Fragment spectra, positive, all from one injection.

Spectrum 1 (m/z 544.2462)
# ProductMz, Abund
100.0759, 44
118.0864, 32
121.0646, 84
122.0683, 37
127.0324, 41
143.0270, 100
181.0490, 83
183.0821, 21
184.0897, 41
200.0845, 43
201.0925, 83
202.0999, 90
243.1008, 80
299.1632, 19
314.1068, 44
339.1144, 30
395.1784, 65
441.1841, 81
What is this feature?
Small ions: 121.0646 C8H9O+, 118.0864 C5H12NO2+, 100.0759 C5H10NO+. Formula candidates: C28H38N3O6S+ (100% of fragment height). RT = 8.1 min

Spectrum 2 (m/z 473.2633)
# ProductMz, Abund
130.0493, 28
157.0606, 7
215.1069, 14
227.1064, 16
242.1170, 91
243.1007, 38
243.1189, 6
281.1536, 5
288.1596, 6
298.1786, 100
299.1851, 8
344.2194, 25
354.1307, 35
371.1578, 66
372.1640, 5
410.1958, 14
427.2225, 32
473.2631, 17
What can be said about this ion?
Mass differences fit C2H6O to 427.2225. Small ions: 157.0606 C6H9N2O3+, 130.0493 C5H8NO3+. RT = 8.1 min

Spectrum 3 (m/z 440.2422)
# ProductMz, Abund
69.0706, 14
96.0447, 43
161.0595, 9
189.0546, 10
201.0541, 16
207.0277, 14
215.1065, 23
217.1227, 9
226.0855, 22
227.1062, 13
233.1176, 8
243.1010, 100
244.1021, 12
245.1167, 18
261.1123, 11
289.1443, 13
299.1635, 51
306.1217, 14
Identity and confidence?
Main product ions: 299.1635 C19H23O3+, 243.1010 C15H15O3+. Ion formula probably C26H34NO5+. (p = 0.58). RT = 8.1 min

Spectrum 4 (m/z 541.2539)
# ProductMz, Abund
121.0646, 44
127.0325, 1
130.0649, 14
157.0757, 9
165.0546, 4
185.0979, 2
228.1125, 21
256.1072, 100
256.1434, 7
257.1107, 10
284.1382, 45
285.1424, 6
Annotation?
Fragments: 256.1072 C14H14N3O2+, 228.1125 C13H14N3O+, 157.0757 C10H9N2+, 130.0649 C9H8N+, 121.0646 C8H9O+. [M+H]+ of C30H32N6O4; probably Cristatumin C, CC1NC(=O)C2CC3(C45CC6C(=O)NC(C(C)C)C(=O)N6C4Nc4ccccc45)c4ccccc4NC3N2C1=O or a near isomer. Likely class: Indoles and derivatives. (p = 0.80). RT = 8.1 min.
Ranked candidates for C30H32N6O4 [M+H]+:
- Cristatumin C, CC1NC(=O)C2CC3(C45CC6C(=O)NC(C(C)C)C(=O)N6C4Nc4ccccc45)c4ccccc4NC3N2C1=O, p=80%
- something else, p=20%

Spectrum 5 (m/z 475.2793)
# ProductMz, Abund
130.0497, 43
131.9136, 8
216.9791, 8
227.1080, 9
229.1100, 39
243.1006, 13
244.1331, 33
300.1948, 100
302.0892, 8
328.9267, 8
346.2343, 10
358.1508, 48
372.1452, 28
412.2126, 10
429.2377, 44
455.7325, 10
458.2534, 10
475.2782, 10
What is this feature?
Mass differences fit C2H6O to 429.2377. Formula candidates: C26H39N2O6+ (68% of fragment height). The first would be C26H35NO6 as [M+NH4]+. Under C26H39N2O6+: fragments: 429.2377 C24H33N2O5+, 300.1948 C19H26NO2+, 130.0497 C5H8NO3+. RT = 8.2 min

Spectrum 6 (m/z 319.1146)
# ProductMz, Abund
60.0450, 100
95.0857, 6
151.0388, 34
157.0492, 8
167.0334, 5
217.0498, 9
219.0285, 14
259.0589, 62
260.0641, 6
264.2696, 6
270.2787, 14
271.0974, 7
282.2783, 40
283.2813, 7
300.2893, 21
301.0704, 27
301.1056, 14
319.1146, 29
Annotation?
Mass differences fit H2O to 301.1056. Small ions: 95.0857 C7H11+, 60.0450 C2H6NO+. RT = 8.2 min

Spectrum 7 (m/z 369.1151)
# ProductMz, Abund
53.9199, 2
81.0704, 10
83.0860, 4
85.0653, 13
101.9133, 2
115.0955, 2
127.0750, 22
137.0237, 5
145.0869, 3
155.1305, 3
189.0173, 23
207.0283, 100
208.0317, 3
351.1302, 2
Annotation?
Small ions: 85.0653 C5H9O+, 81.0704 C6H9+. RT = 8.2 min

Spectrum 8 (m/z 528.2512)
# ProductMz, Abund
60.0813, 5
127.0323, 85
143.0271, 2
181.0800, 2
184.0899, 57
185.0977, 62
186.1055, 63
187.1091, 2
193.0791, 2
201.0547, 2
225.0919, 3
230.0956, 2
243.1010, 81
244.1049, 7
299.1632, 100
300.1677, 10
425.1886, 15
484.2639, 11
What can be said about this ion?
Mass differences fit CO2 to 484.2639. Formula candidates: C28H38N3O5S+ (98% of fragment height). RT = 8.3 min

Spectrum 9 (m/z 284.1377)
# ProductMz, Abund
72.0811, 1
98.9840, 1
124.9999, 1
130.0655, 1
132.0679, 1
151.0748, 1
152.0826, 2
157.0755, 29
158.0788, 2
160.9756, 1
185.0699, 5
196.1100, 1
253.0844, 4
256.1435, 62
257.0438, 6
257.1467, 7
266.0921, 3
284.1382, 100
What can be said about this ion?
Mass differences fit CO to 256.1435. Main product ions: 256.1435 C15H18N3O+, 157.0755 C10H9N2+. Ion formula probably C16H18N3O2+. (p = 0.59). RT = 8.3 min

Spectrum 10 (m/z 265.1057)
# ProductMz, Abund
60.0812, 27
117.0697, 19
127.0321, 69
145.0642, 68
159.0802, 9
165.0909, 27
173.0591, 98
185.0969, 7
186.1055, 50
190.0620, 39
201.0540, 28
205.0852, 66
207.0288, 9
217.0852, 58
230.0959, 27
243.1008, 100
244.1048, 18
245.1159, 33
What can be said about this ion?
Mass differences fit C2H4O2 to 205.0852. Fragment formulas: 217.0852 C13H13O3+, 205.0852 C12H13O3+, 201.0540 C12H9O3+, 173.0591 C11H9O2+, 165.0909 C10H13O2+, 145.0642 C10H9O+. Ion formula probably C14H17O5+. (p = 0.83). RT = 8.3 min

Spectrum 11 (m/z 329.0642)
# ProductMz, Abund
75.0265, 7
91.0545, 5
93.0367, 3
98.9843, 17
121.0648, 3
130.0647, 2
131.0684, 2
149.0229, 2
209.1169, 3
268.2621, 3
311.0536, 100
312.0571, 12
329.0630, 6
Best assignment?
Mass differences fit H2O to 311.0536. C17H13O7+; most likely C17H12O7 as [M+H]+. No structure assigned. (p = 0.88). RT = 8.3 min

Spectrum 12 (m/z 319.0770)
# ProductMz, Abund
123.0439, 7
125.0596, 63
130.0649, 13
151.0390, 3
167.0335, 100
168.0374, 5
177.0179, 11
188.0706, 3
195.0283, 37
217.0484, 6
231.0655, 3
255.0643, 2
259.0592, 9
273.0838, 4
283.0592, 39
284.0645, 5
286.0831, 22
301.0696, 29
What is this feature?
Small ions: 125.0596 C7H9O2+. RT = 8.4 min

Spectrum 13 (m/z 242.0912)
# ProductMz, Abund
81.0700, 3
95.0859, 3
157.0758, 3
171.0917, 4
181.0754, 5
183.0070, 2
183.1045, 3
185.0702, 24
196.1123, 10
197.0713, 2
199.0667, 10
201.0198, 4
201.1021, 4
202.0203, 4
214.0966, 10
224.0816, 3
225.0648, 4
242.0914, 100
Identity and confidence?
Mass differences fit NH3 to 225.0648, H2O to 224.0816, CO to 214.0966, CH3NO to 197.0713. Small ions: 171.0917 C11H11N2+, 157.0758 C10H9N2+, 95.0859 C7H11+, 81.0700 C6H9+. RT = 8.4 min

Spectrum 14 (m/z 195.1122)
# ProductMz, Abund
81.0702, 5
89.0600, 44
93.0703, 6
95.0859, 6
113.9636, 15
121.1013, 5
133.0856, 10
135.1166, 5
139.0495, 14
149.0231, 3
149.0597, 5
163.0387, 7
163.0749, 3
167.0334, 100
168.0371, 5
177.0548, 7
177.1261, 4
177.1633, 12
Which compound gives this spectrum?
Mass differences fit C4H8 to 139.0495. Fragments: 149.0597 C9H9O2+, 139.0495 C6H7N2O2+, 121.1013 C9H13+, 95.0859 C7H11+, 93.0703 C7H9+, 81.0702 C6H9+. C10H15N2O2+; most likely C10H14N2O2 as [M+H]+. No structure assigned. Some main peaks are unassigned, so the spectrum may be mixed. RT = 8.4 min

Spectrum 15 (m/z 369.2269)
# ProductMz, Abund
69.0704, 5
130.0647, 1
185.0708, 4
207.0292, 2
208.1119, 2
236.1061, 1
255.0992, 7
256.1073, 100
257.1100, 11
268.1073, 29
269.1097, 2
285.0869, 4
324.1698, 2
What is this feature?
Formula candidates: C21H29N4O2+ (77% of fragment height). The first would be C21H28N4O2 as [M+H]+. Under C21H29N4O2+: fragments: 268.1073 C15H14N3O2+, 256.1073 C14H14N3O2+, 185.0708 C11H9N2O+, 69.0704 C5H9+. RT = 8.4 min

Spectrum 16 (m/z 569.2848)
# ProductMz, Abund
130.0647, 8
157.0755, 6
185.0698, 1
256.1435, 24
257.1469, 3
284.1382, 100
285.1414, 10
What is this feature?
Fragments: 256.1435 C15H18N3O+, 130.0647 C9H8N+. Tentatively Eurocristatine, CC(C)C1NC(=O)C2CC3(C45CC6C(=O)NC(C(C)C)C(=O)N6C4Nc4ccccc45)c4ccccc4NC3N2C1=O or a related isomer (C32H36N6O4, [M+H]+). Likely class: Indoles and derivatives. (p = 0.65). RT = 8.4 min.
Ranked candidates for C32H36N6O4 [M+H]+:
- Eurocristatine, CC(C)C1NC(=O)C2CC3(C45CC6C(=O)NC(C(C)C)C(=O)N6C4Nc4ccccc45)c4ccccc4NC3N2C1=O, p=65%
- something else, p=35%

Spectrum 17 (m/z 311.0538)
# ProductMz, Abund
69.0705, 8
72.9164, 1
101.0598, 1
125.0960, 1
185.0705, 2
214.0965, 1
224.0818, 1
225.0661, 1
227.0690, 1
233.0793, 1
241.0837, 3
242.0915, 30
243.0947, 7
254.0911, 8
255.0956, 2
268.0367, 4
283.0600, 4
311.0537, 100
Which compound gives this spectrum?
Mass differences fit CO to 283.0600. Ion formula probably C17H11O6+. Another ion of the same compound would help confirm this. RT = 8.4 min

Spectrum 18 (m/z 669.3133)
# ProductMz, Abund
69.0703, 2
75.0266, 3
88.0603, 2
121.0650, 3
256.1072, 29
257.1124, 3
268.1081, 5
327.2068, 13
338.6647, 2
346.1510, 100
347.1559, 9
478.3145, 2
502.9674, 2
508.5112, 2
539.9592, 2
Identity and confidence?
Likely neoechinulin A, C=CC(C)(C)c1[nH]c2ccccc2c1C=C1NC(=O)C(C)NC1=O (C19H21N3O2, [2M+Na]+). Another ion of the same compound would help confirm this. (p = 0.86). RT = 8.5 min

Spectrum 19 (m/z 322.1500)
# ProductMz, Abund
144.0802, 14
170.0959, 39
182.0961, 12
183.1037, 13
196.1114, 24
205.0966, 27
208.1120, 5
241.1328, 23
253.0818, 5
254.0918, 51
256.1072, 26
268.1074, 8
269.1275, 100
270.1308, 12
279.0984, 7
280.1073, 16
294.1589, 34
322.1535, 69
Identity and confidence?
Not annotated. RT = 8.5 min

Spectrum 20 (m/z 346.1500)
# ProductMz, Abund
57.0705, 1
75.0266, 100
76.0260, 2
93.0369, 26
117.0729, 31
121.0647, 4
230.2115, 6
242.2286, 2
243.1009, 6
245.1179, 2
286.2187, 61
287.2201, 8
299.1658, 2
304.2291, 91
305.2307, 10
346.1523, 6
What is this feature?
Ion formula C19H21N3NaO2+; adduct and structure open. Another ion of the same compound would help confirm this. Some main peaks are unassigned, so the spectrum may be mixed. RT = 8.5 min

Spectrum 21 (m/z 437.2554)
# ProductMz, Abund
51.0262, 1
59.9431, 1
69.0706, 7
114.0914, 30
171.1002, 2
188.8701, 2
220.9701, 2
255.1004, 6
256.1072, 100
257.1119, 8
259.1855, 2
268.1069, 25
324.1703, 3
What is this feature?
Ion formula probably C20H38NO9+. What was isolated is the M+1 isotope of that ion. RT = 8.5 min

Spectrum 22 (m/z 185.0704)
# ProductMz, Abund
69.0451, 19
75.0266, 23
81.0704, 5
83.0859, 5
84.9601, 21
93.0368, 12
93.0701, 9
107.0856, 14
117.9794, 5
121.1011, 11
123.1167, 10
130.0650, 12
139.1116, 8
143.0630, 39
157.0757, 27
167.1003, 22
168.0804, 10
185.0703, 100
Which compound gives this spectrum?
Mass differences fit CO to 157.0757. Small ions: 157.0757 C10H9N2+, 130.0650 C9H8N+, 107.0856 C8H11+, 93.0701 C7H9+, 69.0451 C3H5N2+. RT = 8.5 min

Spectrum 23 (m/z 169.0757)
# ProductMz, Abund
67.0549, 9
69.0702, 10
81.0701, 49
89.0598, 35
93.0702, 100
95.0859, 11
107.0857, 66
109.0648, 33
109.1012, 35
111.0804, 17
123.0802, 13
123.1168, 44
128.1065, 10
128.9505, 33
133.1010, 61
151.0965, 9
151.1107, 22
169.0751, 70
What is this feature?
Small ions: 133.1010 C10H13+, 95.0859 C7H11+, 93.0702 C7H9+, 89.0598 C4H9O2+, 67.0549 C5H7+. RT = 8.5 min

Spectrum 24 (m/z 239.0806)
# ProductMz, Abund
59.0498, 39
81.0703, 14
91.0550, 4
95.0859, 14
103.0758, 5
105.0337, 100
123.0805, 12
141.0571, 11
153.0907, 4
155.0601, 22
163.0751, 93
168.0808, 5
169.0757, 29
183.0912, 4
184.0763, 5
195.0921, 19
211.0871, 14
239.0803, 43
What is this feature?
Mass differences fit CO to 211.0871, CO2 to 195.0921. Main product ions: 169.0757 C11H9N2+, 155.0601 C10H7N2+, 105.0337 C7H5O+. Ion formula probably C14H11N2O2+. (p = 0.58). RT = 8.5 min

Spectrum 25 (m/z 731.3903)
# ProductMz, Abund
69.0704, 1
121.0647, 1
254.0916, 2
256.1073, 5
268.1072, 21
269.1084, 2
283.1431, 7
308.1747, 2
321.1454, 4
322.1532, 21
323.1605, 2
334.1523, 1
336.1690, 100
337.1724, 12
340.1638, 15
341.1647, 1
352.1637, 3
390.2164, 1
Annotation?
Peaks explained: 283.1431 C17H19N2O2+, 268.1072 C15H14N3O2+. Ion formula probably C43H51N6O5+. (p = 0.51). RT = 8.6 min

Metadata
Organisms in the study include: Bacteria, Fungi
Acquired on: Q Exactive Plus
Setting: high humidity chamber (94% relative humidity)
Material: building material coupon swab
Study: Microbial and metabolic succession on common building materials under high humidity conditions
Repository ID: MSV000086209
